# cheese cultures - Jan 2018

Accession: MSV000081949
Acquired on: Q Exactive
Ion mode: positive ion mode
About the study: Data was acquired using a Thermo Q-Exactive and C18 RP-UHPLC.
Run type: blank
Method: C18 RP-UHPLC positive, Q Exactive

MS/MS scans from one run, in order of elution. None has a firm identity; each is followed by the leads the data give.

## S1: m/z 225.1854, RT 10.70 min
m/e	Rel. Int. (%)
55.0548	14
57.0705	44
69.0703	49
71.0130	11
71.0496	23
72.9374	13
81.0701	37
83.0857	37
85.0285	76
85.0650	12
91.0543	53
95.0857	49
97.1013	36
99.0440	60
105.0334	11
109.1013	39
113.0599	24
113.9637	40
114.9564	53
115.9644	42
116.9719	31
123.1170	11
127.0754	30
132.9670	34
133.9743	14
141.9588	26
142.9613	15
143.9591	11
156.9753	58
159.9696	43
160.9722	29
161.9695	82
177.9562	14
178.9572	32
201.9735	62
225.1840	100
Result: Ion formula probably C14H25O2+.

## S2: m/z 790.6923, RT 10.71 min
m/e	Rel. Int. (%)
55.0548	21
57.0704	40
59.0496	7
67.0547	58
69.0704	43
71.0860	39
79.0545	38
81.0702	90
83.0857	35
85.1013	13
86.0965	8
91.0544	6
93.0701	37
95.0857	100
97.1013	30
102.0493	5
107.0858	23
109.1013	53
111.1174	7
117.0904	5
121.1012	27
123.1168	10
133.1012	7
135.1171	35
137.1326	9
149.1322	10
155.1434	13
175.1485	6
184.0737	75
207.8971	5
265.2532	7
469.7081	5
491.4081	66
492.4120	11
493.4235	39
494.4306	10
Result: Fragments with one fitting formula: 155.1434 C10H19O+, 149.1322 C11H17+, 137.1326 C10H17+, 135.1171 C10H15+, 133.1012 C10H13+, 123.1168 C9H15+, 121.1012 C9H13+, 111.1174 C8H15+, 109.1013 C8H13+, 107.0858 C8H11+, 97.1013 C7H13+, 95.0857 C7H11+, 93.0701 C7H9+, 91.0544 C7H7+, 86.0965 C5H12N+, 85.1013 C6H13+, 83.0857 C6H11+, 81.0702 C6H9+, 79.0545 C6H7+, 71.0860 C5H11+, 69.0704 C5H9+, 67.0547 C5H7+, 59.0496 C3H7O+, 57.0704 C4H9+, 55.0548 C4H7+. No formula scored well. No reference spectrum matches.

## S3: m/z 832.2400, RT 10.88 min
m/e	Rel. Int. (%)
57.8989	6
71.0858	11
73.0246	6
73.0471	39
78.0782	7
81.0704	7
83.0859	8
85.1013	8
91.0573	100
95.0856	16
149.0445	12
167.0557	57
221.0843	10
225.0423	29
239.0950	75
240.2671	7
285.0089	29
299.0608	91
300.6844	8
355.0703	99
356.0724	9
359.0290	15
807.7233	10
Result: Likely siloxane background ion.

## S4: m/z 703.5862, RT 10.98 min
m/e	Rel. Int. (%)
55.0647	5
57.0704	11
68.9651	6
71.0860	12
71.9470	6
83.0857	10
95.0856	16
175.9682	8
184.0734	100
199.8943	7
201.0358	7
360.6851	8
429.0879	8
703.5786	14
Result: Fragments with one fitting formula: 95.0856 C7H11+, 83.0857 C6H11+, 71.0860 C5H11+, 57.0704 C4H9+. No formula scored well. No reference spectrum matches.

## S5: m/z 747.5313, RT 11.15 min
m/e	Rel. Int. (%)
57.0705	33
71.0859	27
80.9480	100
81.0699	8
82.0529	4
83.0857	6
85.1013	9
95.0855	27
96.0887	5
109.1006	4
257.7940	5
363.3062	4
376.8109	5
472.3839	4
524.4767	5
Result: Fragments with one fitting formula: 95.0855 C7H11+, 85.1013 C6H13+, 83.0857 C6H11+, 81.0699 C6H9+, 71.0859 C5H11+, 57.0705 C4H9+. No formula scored well. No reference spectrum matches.

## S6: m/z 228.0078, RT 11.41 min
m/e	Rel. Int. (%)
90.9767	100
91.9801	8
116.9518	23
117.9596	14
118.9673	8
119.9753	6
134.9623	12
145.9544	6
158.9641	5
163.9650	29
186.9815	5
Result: Likely inorganic or metal-containing ion.

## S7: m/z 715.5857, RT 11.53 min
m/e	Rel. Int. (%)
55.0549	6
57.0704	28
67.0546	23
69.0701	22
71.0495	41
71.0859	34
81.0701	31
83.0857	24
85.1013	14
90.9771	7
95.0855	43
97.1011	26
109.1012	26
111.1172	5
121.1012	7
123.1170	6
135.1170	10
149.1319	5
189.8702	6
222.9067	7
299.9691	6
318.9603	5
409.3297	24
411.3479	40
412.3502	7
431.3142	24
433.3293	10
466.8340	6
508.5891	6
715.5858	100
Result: C43H80NaO6+; most likely C43H80O6 as [M+Na]+. No structure assigned.
Annotated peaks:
55.0549 C4H7+
57.0704 C4H9+
67.0546 C5H7+
69.0701 C5H9+
71.0495 C4H7O+
71.0859 C5H11+
81.0701 C6H9+
83.0857 C6H11+
85.1013 C6H13+
95.0855 C7H11+
97.1011 C7H13+
109.1012 C8H13+
111.1172 C8H15+
121.1012 C9H13+
123.1170 C9H15+
135.1170 C10H15+
149.1319 C11H17+
411.3479 C25H47O4+
431.3142 C25H44NaO4+
715.5858 C43H80NaO6+ precursor

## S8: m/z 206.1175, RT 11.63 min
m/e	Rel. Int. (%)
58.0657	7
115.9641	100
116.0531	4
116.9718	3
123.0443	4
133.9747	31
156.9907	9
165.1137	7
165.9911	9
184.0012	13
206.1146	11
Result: Ion formula probably C12H16NO2+. The call may need more than this one scan. Much of the strong signal is not assigned to this ion.

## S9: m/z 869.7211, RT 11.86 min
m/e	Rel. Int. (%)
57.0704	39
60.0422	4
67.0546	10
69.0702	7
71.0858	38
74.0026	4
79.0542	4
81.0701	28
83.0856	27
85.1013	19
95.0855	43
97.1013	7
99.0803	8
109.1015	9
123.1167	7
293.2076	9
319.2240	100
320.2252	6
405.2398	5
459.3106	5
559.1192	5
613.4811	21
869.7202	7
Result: Ion formula probably C53H98NaO7+.
Annotated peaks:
57.0704 C4H9+
67.0546 C5H7+
69.0702 C5H9+
71.0858 C5H11+
79.0542 C6H7+
81.0701 C6H9+
83.0856 C6H11+
85.1013 C6H13+
95.0855 C7H11+
97.1013 C7H13+
99.0803 C6H11O+
109.1015 C8H13+
123.1167 C9H15+
293.2076 C16H30NaO3+
319.2240 C18H32NaO3+
613.4811 C37H66NaO5+
869.7202 C53H98NaO7+ precursor

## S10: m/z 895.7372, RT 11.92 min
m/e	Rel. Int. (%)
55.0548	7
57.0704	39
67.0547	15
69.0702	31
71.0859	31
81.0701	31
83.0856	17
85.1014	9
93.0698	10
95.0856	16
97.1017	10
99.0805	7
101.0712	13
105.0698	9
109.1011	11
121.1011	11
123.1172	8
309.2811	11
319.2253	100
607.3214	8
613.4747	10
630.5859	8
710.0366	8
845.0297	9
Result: Ion formula probably C55H100NaO7+.
Annotated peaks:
55.0548 C4H7+
57.0704 C4H9+
67.0547 C5H7+
69.0702 C5H9+
71.0859 C5H11+
81.0701 C6H9+
83.0856 C6H11+
85.1014 C6H13+
93.0698 C7H9+
95.0856 C7H11+
97.1017 C7H13+
99.0805 C6H11O+
105.0698 C8H9+
109.1011 C8H13+
121.1011 C9H13+
123.1172 C9H15+

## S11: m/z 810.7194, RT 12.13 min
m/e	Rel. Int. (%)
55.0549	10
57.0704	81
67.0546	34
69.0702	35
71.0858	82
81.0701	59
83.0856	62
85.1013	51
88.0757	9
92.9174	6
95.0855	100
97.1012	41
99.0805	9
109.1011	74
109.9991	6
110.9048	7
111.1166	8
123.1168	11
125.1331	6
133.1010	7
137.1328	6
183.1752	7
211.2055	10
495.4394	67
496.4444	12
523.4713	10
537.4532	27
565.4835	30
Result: Ion formula probably C49H96NO7+.
Annotated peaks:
55.0549 C4H7+
57.0704 C4H9+
67.0546 C5H7+
69.0702 C5H9+
71.0858 C5H11+
81.0701 C6H9+
83.0856 C6H11+
85.1013 C6H13+
95.0855 C7H11+
97.1012 C7H13+
99.0805 C6H11O+
109.1011 C8H13+
111.1166 C8H15+
123.1168 C9H15+
125.1331 C9H17+
133.1010 C10H13+
137.1328 C10H17+
183.1752 C12H23O+
211.2055 C14H27O+
495.4394 C31H59O4+
523.4713 C33H63O4+
537.4532 C33H61O5+
565.4835 C35H65O5+

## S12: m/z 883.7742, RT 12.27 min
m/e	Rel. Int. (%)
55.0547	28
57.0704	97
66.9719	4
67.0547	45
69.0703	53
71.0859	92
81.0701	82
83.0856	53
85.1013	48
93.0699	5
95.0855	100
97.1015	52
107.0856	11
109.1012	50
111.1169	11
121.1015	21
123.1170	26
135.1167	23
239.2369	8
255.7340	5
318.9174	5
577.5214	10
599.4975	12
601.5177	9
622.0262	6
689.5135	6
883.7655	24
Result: C55H104NaO6+; most likely C55H104O6 as [M+Na]+. No structure assigned.
Annotated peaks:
55.0547 C4H7+
57.0704 C4H9+
67.0547 C5H7+
69.0703 C5H9+
71.0859 C5H11+
81.0701 C6H9+
83.0856 C6H11+
85.1013 C6H13+
93.0699 C7H9+
95.0855 C7H11+
97.1015 C7H13+
107.0856 C8H11+
109.1012 C8H13+
111.1169 C8H15+
121.1015 C9H13+
123.1170 C9H15+
135.1167 C10H15+
239.2369 C16H31O+
577.5214 C37H69O4+
883.7655 C55H104NaO6+ precursor

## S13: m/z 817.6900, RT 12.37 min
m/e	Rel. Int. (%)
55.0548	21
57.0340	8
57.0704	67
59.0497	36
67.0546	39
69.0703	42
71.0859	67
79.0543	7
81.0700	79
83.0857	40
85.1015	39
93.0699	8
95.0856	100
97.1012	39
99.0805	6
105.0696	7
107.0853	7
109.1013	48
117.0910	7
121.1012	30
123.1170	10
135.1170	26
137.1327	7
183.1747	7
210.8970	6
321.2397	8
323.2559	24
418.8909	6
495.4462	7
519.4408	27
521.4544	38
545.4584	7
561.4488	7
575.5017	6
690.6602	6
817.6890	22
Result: Fragments with one fitting formula: 137.1327 C10H17+, 135.1170 C10H15+, 123.1170 C9H15+, 121.1012 C9H13+, 109.1013 C8H13+, 107.0853 C8H11+, 105.0696 C8H9+, 97.1012 C7H13+, 95.0856 C7H11+, 93.0699 C7H9+, 85.1015 C6H13+, 83.0857 C6H11+, 81.0700 C6H9+, 79.0543 C6H7+, 71.0859 C5H11+, 69.0703 C5H9+, 67.0546 C5H7+, 59.0497 C3H7O+, 57.0704 C4H9+, 57.0340 C3H5O+, 55.0548 C4H7+. No formula scored well. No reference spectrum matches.

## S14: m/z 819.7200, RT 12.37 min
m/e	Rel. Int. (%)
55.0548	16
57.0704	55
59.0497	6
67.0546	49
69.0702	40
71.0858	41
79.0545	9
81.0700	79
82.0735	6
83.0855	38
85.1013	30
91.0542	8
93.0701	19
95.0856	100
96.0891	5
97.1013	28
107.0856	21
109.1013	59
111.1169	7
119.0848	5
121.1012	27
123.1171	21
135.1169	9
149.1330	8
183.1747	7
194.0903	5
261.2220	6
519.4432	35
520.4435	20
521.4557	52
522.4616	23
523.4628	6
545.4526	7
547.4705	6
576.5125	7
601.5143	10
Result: Ion formula probably C50H95N2O6+. Another ion of the same compound would help confirm this.
Annotated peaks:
55.0548 C4H7+
57.0704 C4H9+
59.0497 C3H7O+
67.0546 C5H7+
69.0702 C5H9+
71.0858 C5H11+
79.0545 C6H7+
81.0700 C6H9+
83.0855 C6H11+
85.1013 C6H13+
91.0542 C7H7+
93.0701 C7H9+
95.0856 C7H11+
97.1013 C7H13+
107.0856 C8H11+
109.1013 C8H13+
111.1169 C8H15+
119.0848 C9H11+
121.1012 C9H13+
123.1171 C9H15+
135.1169 C10H15+
149.1330 C11H17+
183.1747 C12H23O+
261.2220 C18H29O+
519.4432 C33H59O4+
545.4526 C30H61N2O6+
601.5143 C34H69N2O6+

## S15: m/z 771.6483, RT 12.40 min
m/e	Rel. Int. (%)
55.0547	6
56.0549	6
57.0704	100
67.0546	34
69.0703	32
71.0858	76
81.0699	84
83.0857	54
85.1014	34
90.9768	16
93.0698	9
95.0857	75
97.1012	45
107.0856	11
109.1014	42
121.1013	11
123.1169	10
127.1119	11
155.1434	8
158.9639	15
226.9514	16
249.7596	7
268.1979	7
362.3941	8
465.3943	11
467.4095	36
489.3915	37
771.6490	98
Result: C47H88NaO6+; most likely C47H88O6 as [M+Na]+. No structure assigned. Likely class: Glycerolipids.
Annotated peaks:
55.0547 C4H7+
57.0704 C4H9+
67.0546 C5H7+
69.0703 C5H9+
71.0858 C5H11+
81.0699 C6H9+
83.0857 C6H11+
85.1014 C6H13+
93.0698 C7H9+
95.0857 C7H11+
97.1012 C7H13+
107.0856 C8H11+
109.1014 C8H13+
121.1013 C9H13+
123.1169 C9H15+
127.1119 C8H15O+
155.1434 C10H19O+
771.6490 C47H88NaO6+ precursor

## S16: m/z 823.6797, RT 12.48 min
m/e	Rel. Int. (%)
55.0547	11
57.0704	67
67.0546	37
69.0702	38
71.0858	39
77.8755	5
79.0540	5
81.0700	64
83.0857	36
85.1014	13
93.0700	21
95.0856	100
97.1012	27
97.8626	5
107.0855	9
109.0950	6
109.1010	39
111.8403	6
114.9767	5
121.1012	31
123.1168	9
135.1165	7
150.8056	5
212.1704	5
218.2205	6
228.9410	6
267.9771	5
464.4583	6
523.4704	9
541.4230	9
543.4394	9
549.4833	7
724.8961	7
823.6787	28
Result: Ion formula probably C51H92NaO6+.
Annotated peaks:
55.0547 C4H7+
57.0704 C4H9+
67.0546 C5H7+
69.0702 C5H9+
71.0858 C5H11+
79.0540 C6H7+
81.0700 C6H9+
83.0857 C6H11+
85.1014 C6H13+
93.0700 C7H9+
95.0856 C7H11+
97.1012 C7H13+
107.0855 C8H11+
109.1010 C8H13+
121.1012 C9H13+
123.1168 C9H15+
135.1165 C10H15+
549.4833 C33H66NaO4+
823.6787 C51H92NaO6+ precursor
